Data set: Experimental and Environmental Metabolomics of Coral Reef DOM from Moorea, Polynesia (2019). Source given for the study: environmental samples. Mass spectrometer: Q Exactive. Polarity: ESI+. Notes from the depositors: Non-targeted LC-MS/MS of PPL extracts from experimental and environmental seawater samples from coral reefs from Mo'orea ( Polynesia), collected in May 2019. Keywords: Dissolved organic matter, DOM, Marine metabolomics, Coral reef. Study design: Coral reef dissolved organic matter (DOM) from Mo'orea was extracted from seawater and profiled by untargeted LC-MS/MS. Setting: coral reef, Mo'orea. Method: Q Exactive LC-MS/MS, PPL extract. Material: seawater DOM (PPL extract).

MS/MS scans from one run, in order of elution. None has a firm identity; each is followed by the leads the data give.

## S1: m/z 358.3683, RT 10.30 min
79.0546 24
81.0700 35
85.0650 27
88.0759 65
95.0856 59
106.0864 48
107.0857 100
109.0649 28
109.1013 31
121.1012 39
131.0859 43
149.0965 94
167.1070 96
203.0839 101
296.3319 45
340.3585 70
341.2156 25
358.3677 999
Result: The ion is C22H48NO2+. Estimated probability 0.93.
Peak assignments: 358.3677 = C22H48NO2+ precursor | 340.3585 = C22H46NO+ | 296.3319 = C20H42N+ | 121.1012 = C9H13+ | 109.1013 = C8H13+ | 107.0857 = C8H11+ | 95.0856 = C7H11+ | 85.0650 = C5H9O+ | 81.0700 = C6H9+ | 79.0546 = C6H7+

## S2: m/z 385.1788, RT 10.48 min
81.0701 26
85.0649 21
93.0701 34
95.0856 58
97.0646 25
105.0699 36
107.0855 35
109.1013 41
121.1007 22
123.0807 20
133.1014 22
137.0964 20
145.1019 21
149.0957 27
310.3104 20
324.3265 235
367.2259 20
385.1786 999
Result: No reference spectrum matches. No formula scored well. By mass alone: 149.0957 C10H13O+, 137.0964 C9H13O+, 133.1014 C10H13+, 123.0807 C8H11O+, 109.1013 C8H13+, 107.0855 C8H11+, 105.0699 C8H9+, 97.0646 C6H9O+, 95.0856 C7H11+, 93.0701 C7H9+, 85.0649 C5H9O+, 81.0701 C6H9+.

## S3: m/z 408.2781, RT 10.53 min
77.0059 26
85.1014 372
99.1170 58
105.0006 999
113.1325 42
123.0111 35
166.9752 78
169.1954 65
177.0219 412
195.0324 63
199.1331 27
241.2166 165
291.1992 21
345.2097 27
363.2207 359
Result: Ion C20H42NO5S+, likely [M+NH4]+ of C20H38O5S; structure open. Likely class: Carboxylic acids and derivatives. Estimated probability 0.87.
Peak assignments: 363.2207 = C18H35O5S+ | 241.2166 = C15H29O2+ | 195.0324 = C6H11O5S+ | 177.0219 = C6H9O4S+ | 169.1954 = C12H25+ | 113.1325 = C8H17+ | 105.0006 = C3H5O2S+ | 99.1170 = C7H15+ | 85.1014 = C6H13+

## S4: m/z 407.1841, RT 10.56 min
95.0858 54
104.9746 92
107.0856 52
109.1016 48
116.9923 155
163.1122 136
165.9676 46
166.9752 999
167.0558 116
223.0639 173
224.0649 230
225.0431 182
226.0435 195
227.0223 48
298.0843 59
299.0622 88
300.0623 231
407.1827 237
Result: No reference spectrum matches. No formula scored well. By mass alone: 163.1122 C11H15O+, 107.0856 C8H11+, 95.0858 C7H11+.

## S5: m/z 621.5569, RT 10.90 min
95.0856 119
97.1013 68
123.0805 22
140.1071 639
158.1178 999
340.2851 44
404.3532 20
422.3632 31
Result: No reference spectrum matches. Ranked ion formulas (unconfirmed): C38H73N2O4+ 0.85. Under C38H73N2O4+: main product ions: 340.2851 C20H38NO3+, 158.1178 C8H16NO2+, 140.1071 C8H14NO+, 97.1013 C7H13+, 95.0856 C7H11+.

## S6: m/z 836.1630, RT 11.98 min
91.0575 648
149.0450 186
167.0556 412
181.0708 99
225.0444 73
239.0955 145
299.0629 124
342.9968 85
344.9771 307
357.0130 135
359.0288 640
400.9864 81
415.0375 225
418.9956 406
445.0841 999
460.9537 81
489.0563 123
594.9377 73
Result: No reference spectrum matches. No formula scored well. By mass alone: 149.0450 C5H9O5+.
